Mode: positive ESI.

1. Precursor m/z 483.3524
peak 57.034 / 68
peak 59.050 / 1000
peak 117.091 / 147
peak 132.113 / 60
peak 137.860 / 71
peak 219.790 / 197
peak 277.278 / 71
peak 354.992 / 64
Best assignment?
Likely PPG (8), CC(O)COC(C)COC(C)COC(C)COC(C)COC(C)COC(C)COC(C)CO (C24H50O9, [M+H]+). Estimated probability 0.84. Retention time: 515 s.
Annotated peaks: m/z 117.091 C6H13O2+; m/z 59.050 C3H7O+; m/z 57.034 C3H5O+
Possible structures for C24H50O9 [M+H]+ (probability): PPG (8), CC(O)COC(C)COC(C)COC(C)COC(C)COC(C)COC(C)COC(C)CO 84%; something else 16%

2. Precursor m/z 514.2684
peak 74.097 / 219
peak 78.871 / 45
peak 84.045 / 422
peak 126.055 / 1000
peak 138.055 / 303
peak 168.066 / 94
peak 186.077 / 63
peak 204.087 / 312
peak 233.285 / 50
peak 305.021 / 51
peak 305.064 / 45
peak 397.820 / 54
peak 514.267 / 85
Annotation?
By mass alone: 168.066 C8H10NO3+, 138.055 C7H8NO2+, 126.055 C6H8NO2+, 84.045 C4H6NO+, 74.097 C4H12N+. Often a marker: 84.045 (glutamate or glutamine fragment); isomers are possible. Formula candidates: C22H44NO10S+ (score 0.23, explains 77%). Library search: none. Retention time: 552 s.

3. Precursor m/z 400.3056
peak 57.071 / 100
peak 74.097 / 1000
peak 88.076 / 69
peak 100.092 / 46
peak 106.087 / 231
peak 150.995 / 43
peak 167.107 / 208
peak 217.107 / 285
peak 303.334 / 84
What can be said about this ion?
Ion formula probably C22H42NO5+. Estimated probability 0.71. Retention time: 541 s.
Annotated peaks: m/z 217.107 C10H17O5+; m/z 167.107 C10H15O2+; m/z 106.087 C4H12NO2+; m/z 88.076 C4H10NO+; m/z 74.097 C4H12N+; m/z 57.071 C4H9+

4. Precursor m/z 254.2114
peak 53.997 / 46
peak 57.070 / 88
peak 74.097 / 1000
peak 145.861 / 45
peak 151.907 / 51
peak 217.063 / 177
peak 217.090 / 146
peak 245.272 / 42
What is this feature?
Ion formula probably C15H28NO2+. Estimated probability 0.82. Retention time: 540 s.
Annotated peaks: m/z 74.097 C4H12N+; m/z 57.070 C4H9+; m/z 53.997 C2NO+

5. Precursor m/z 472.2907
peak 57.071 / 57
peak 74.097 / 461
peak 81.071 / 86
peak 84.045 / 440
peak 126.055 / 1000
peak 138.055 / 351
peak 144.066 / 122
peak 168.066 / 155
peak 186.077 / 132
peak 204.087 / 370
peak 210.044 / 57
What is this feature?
Ion formula probably C24H42NO8+. Estimated probability 0.78. Retention time: 518 s.
Annotated peaks: m/z 204.087 C8H14NO5+; m/z 186.077 C8H12NO4+; m/z 168.066 C8H10NO3+; m/z 144.066 C6H10NO3+; m/z 138.055 C7H8NO2+; m/z 126.055 C6H8NO2+; m/z 84.045 C4H6NO+; m/z 81.071 C6H9+; m/z 74.097 C4H12N+; m/z 57.071 C4H9+

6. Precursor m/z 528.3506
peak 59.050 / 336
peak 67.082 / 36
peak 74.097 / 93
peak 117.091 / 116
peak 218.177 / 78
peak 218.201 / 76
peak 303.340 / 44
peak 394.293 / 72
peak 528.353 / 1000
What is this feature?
By mass alone: 117.091 C6H13O2+, 74.097 C4H12N+. No confident formula. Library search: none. Retention time: 510 s.

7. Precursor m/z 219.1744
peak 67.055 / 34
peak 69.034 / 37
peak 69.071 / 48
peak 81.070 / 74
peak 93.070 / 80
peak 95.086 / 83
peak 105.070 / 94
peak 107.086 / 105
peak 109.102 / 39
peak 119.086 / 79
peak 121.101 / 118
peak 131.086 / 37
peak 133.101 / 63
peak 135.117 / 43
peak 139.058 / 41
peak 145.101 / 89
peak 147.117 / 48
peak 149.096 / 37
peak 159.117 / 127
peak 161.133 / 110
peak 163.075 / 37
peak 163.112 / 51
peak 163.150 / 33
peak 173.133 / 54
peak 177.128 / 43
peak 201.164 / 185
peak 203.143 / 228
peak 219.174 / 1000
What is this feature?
Ion C15H23O+, likely [M+H]+ of C15H22O; structure open. Estimated probability 0.70. Retention time: 534 s.
Annotated peaks: m/z 219.174 C15H23O+ (precursor); m/z 203.143 C14H19O+ loss of CH4; m/z 201.164 C15H21+ loss of H2O; m/z 177.128 C12H17O+ loss of C3H6; m/z 173.133 C13H17+ loss of C2H6O; m/z 163.112 C11H15O+ loss of C4H8; m/z 161.133 C12H17+ loss of C3H6O; m/z 159.117 C12H15+ loss of C3H8O; m/z 149.096 C10H13O+ loss of C5H10; m/z 147.117 C11H15+ loss of C4H8O; m/z 145.101 C11H13+ loss of C4H10O; m/z 135.117 C10H15+ loss of C5H8O; m/z 133.101 C10H13+ loss of C5H10O; m/z 131.086 C10H11+ loss of C5H12O; m/z 121.101 C9H13+ loss of C6H10O; m/z 119.086 C9H11+; m/z 109.102 C8H13+; m/z 107.086 C8H11+; m/z 105.070 C8H9+; m/z 95.086 C7H11+; m/z 93.070 C7H9+; m/z 81.070 C6H9+; m/z 69.071 C5H9+; m/z 69.034 C4H5O+; m/z 67.055 C5H7+

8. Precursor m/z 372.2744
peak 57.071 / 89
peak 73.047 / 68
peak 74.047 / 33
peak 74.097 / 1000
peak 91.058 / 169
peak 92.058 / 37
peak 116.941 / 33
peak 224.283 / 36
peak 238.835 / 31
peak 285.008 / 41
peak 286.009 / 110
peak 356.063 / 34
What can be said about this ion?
By mass alone: 74.097 C4H12N+. Formula candidates: C20H38NO5+ (score 0.11, explains 25%). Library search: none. Retention time: 497 s.

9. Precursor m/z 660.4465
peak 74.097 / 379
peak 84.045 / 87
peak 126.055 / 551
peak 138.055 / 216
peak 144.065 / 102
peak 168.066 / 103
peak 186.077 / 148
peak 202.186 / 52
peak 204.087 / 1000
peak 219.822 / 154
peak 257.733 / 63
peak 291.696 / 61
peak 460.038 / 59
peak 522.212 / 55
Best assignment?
Ion C38H62NO8+, likely [M+H]+ of C38H61NO8; structure open. Estimated probability 0.85. Retention time: 545 s.
Annotated peaks: m/z 204.087 C8H14NO5+; m/z 186.077 C8H12NO4+; m/z 168.066 C8H10NO3+; m/z 138.055 C7H8NO2+; m/z 126.055 C6H8NO2+; m/z 84.045 C4H6NO+; m/z 74.097 C4H12N+
Possible structures for C38H61NO8 [M+H]+ (probability): Aridanin, CC(=O)NC1C(OC2CCC3(C)C(CCC4(C)C3CC=C3C5CC(C)(C)CCC5(C(=O)O)CCC34C)C2(C)C)OC(CO)C(O)C1O 17%; CC(=O)NC1C(OC2CCC3(C)C(CCC4(C)C3CC=C3C5C(C)C(C)CCC5(C(=O)O)CCC34C)C2(C)C)OC(CO)C(O)C1O 15%; something else 68%

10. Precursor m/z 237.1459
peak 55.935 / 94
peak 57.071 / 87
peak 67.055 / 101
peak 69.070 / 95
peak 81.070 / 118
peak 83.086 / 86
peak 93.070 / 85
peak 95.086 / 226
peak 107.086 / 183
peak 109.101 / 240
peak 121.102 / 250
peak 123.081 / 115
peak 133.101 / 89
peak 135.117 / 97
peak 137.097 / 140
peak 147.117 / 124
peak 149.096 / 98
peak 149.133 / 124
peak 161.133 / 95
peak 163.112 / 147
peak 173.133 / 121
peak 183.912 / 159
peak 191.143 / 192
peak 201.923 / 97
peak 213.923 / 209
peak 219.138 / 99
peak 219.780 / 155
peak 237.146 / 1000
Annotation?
Ion formula probably C12H22NaO3+. The call may need more than this one scan. Estimated probability 0.77. Retention time: 536 s.
Annotated peaks: m/z 237.146 C12H22NaO3+ (precursor); m/z 163.112 C11H15O+ loss of CH7NaO2; m/z 161.133 C12H17+ loss of H5NaO3; m/z 149.133 C11H17+ loss of CH5NaO3; m/z 149.096 C10H13O+ loss of C2H9NaO2; m/z 147.117 C11H15+ loss of CH7NaO3; m/z 137.097 C9H13O+; m/z 135.117 C10H15+; m/z 133.101 C10H13+; m/z 123.081 C8H11O+; m/z 121.102 C9H13+; m/z 109.101 C8H13+; m/z 107.086 C8H11+; m/z 95.086 C7H11+; m/z 93.070 C7H9+; m/z 83.086 C6H11+; m/z 81.070 C6H9+; m/z 69.070 C5H9+; m/z 67.055 C5H7+; m/z 57.071 C4H9+

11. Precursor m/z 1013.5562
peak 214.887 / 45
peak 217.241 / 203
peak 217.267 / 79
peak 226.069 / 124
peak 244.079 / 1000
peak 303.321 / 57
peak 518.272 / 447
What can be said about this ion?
Ion formula probably C52H82N2NaO16+. Estimated probability 0.54. Retention time: 552 s.
Annotated peaks: m/z 244.079 C8H15NNaO6+; m/z 226.069 C8H13NNaO5+

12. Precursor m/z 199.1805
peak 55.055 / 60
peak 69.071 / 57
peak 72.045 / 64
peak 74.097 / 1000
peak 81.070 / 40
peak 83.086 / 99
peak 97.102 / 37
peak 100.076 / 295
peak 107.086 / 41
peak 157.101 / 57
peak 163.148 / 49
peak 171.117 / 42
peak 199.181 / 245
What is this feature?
Tentatively 3-cyclohexyl-1,1-diethylurea, CCN(CC)C(=O)NC1CCCCC1 or a related isomer (C11H22N2O, [M+H]+). Class: Organic carbonic acids and derivatives. Estimated probability 0.50. Retention time: 540 s.
Annotated peaks: m/z 199.181 C11H23N2O+ (precursor); m/z 107.086 C8H11+ loss of C3H12N2O; m/z 100.076 C5H10NO+ loss of C6H13N; m/z 83.086 C6H11+; m/z 81.070 C6H9+; m/z 74.097 C4H12N+; m/z 72.045 C3H6NO+; m/z 69.071 C5H9+; m/z 55.055 C4H7+
Possible structures for C11H22N2O [M+H]+ (probability): 3-cyclohexyl-1,1-diethylurea, CCN(CC)C(=O)NC1CCCCC1 27%; something else 73%

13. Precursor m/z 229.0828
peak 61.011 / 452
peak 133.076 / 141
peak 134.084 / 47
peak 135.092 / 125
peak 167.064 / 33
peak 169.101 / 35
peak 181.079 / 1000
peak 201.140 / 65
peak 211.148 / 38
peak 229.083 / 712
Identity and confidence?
Ion C10H17N2S2+, likely [M+H]+ of C10H16N2S2; structure open. Estimated probability 0.86. Retention time: 505 s.
Annotated peaks: m/z 229.083 C10H17N2S2+ (precursor); m/z 181.079 C9H13N2S+ loss of CH4S; m/z 135.092 C8H11N2+ loss of C2H6S2; m/z 133.076 C8H9N2+ loss of C2H8S2; m/z 61.011 C2H5S+
Possible structures for C10H16N2S2 [M+H]+ (probability): 2,5-bis(2-methylsulfanylethyl)pyrazine, CSCCc1cnc(CCSC)cn1 14%; 1-N,2-N-bis(methylsulfanylmethyl)benzene-1,2-diamine, CSCNc1ccccc1NCSC 3%; something else 83%

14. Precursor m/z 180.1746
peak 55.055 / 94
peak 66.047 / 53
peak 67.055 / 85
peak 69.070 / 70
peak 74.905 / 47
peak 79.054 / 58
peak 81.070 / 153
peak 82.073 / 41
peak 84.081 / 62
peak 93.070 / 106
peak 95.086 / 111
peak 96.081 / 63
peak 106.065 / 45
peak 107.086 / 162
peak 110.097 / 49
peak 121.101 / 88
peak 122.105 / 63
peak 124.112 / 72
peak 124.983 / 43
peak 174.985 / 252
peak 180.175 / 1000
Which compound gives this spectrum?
Ion C12H22N+, likely [M+H]+ of C12H21N; structure open. Estimated probability 0.70. Retention time: 508 s.
Annotated peaks: m/z 180.175 C12H22N+ (precursor); m/z 124.112 C8H14N+ loss of C4H8; m/z 121.101 C9H13+ loss of C3H9N; m/z 110.097 C7H12N+ loss of C5H10; m/z 107.086 C8H11+ loss of C4H11N; m/z 96.081 C6H10N+ loss of C6H12; m/z 95.086 C7H11+ loss of C5H11N; m/z 93.070 C7H9+ loss of C5H13N; m/z 84.081 C5H10N+ loss of C7H12; m/z 81.070 C6H9+ loss of C6H13N; m/z 79.054 C6H7+; m/z 69.070 C5H9+; m/z 67.055 C5H7+; m/z 55.055 C4H7+

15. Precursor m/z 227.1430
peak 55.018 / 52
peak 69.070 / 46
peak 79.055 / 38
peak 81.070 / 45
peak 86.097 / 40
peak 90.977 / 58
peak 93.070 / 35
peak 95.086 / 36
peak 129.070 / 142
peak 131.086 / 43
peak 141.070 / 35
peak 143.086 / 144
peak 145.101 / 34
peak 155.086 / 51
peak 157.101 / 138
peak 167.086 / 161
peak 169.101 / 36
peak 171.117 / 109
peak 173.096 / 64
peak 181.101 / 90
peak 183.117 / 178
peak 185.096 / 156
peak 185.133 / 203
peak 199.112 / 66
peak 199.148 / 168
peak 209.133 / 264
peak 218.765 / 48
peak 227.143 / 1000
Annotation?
Mass differences fit H2O to 209.133, CO to 199.148, C2H2O to 185.133, C3H6 to 185.096. By mass alone: 169.101 C13H13+, 157.101 C12H13+, 155.086 C12H11+, 145.101 C11H13+, 143.086 C11H11+, 141.070 C11H9+, 131.086 C10H11+, 129.070 C10H9+, 95.086 C7H11+, 93.070 C7H9+, 81.070 C6H9+, 79.055 C6H7+, 69.070 C5H9+, 55.018 C3H3O+. No confident formula. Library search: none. Retention time: 521 s.

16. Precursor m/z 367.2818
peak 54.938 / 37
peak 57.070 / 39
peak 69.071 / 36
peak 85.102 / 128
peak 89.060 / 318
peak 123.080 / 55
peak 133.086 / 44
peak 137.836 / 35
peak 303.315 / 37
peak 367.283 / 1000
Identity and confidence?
By mass alone: 133.086 C6H13O3+, 89.060 C4H9O2+, 85.102 C6H13+, 57.070 C4H9+. Often a marker: 89.060 (polyethylene glycol unit); isomers are possible. Formula candidates: C20H40NaO4+ (score 0.11, explains 57%). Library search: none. Retention time: 534 s.

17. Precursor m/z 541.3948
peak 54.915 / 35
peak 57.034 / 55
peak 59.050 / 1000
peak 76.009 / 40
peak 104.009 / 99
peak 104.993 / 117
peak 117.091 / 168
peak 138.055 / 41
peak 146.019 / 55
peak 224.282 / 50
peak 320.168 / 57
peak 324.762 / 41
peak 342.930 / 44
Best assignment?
Ion formula probably C27H57O10+. Another ion of the same compound would help confirm this. Estimated probability 0.66. Retention time: 551 s.
Annotated peaks: m/z 117.091 C6H13O2+; m/z 59.050 C3H7O+; m/z 57.034 C3H5O+

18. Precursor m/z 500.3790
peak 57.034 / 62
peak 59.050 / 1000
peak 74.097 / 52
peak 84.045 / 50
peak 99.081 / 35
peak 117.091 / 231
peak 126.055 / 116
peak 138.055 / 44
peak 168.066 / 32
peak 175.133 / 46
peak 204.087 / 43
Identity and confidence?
[M+NH4]+ of C24H50O9; best candidate, uncertain: PPG (8), CC(O)COC(C)COC(C)COC(C)COC(C)COC(C)COC(C)COC(C)CO. Estimated probability 0.70. Retention time: 511 s.
Annotated peaks: m/z 204.087 C8H14NO5+; m/z 175.133 C9H19O3+; m/z 117.091 C6H13O2+; m/z 59.050 C3H7O+; m/z 57.034 C3H5O+
Possible structures for C24H50O9 [M+NH4]+ (probability): PPG (8), CC(O)COC(C)COC(C)COC(C)COC(C)COC(C)COC(C)COC(C)CO 70%; CC(O)COC(C)COC(C)COC(C)COCC(C)OCC(C)OCC(C)OCC(C)O 6%; something else 24%

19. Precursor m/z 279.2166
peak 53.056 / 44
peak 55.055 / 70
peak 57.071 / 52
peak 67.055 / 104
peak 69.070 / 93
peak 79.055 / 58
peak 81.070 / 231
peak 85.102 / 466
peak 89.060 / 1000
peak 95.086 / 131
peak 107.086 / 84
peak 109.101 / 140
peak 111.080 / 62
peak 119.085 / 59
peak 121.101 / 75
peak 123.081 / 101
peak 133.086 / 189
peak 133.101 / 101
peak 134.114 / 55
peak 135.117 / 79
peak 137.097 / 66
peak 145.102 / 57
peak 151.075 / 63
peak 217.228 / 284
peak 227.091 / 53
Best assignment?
Ion formula probably C14H31O5+. Estimated probability 0.80. Retention time: 523 s.
Annotated peaks: m/z 145.102 C11H13+; m/z 137.097 C9H13O+; m/z 135.117 C10H15+; m/z 133.101 C10H13+; m/z 133.086 C6H13O3+; m/z 123.081 C8H11O+; m/z 121.101 C9H13+; m/z 119.085 C9H11+; m/z 111.080 C7H11O+; m/z 109.101 C8H13+; m/z 107.086 C8H11+; m/z 95.086 C7H11+; m/z 89.060 C4H9O2+; m/z 85.102 C6H13+; m/z 81.070 C6H9+; m/z 79.055 C6H7+; m/z 69.070 C5H9+; m/z 67.055 C5H7+; m/z 57.071 C4H9+; m/z 55.055 C4H7+

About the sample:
Sample origin: Tolypothrix tenuis SAG 94.79
Mass spectrometer: Q Exactive HF
Sample metadata: material: culture supernatant; extract: solid phase extraction; setting: shaking flask culture
Dataset: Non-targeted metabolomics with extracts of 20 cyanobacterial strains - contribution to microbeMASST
